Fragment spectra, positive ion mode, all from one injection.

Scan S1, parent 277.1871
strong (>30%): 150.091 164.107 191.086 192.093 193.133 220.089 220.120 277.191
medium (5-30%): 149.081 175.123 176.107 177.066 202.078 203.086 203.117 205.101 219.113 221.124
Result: Tentative formulas, best first: C16H25N2O2+ (62% of fragment height). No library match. Retention 7.0 min.

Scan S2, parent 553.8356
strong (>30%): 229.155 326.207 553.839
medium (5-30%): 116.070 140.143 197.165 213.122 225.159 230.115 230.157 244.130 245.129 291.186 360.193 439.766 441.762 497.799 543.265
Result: Low-mass fragments fit 140.143 C9H18N+, 116.070 C5H10NO2+. Formula: undetermined. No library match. Retention 7.0 min.

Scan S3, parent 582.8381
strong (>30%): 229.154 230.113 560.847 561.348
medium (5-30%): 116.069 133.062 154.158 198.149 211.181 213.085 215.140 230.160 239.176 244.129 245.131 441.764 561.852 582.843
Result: Low-mass fragments fit 154.158 C10H20N+, 116.069 C5H10NO2+. Formula: undetermined. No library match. Retention 7.2 min.

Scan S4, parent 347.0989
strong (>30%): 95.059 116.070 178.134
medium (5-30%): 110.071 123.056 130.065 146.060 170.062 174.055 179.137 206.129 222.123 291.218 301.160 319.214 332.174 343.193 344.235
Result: Low-mass fragments fit 130.065 C9H8N+, 116.070 C5H10NO2+. Formula: undetermined. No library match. Retention 7.0 min.

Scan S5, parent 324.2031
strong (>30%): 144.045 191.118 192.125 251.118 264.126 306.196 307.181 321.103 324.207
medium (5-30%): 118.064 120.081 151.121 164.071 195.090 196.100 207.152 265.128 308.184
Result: Tentative formulas, best first: C20H26N3O+ (75% of fragment height). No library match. Retention 6.9 min.

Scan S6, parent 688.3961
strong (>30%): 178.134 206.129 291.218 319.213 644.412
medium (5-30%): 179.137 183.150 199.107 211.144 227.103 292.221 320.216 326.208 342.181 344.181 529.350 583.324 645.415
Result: Mass differences fit CO2 to 644.412. Formula: undetermined. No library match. Retention 7.0 min.

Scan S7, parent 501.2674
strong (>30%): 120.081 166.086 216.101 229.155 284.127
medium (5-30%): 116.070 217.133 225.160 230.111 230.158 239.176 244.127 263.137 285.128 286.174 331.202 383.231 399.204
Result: Low-mass fragments fit 116.070 C5H10NO2+. Formula: undetermined. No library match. Retention 7.0 min.

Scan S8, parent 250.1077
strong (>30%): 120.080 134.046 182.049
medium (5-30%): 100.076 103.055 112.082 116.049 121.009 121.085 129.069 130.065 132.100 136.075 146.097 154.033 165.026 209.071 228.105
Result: Ion formula probably C11H16N5S+. This scan alone may not settle the call. Estimated probability 0.51. Retention 6.9 min.
Peaks:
182.049 C6H8N5S+
134.046 C5H4N5+
130.065 C9H8N+
121.009 C7H5S+
116.049 C8H6N+
Candidates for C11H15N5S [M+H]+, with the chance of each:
15% N-(3-methylbut-2-enyl)-2-methylsulfanyl-7H-purin-6-amine, CSc1nc(NCC=C(C)C)c2[nH]cnc2n1
85% not listed

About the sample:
Organism or sample type: Photorhabdus or Xenorhabdus
Mass spectrometer: impact
Preparation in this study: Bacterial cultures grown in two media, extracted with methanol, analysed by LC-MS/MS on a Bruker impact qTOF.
Extract: methanol
Method: Bruker impact qTOF LC-MS/MS
Material: bacterial culture extract
Title: PhotoXeno Thai screen
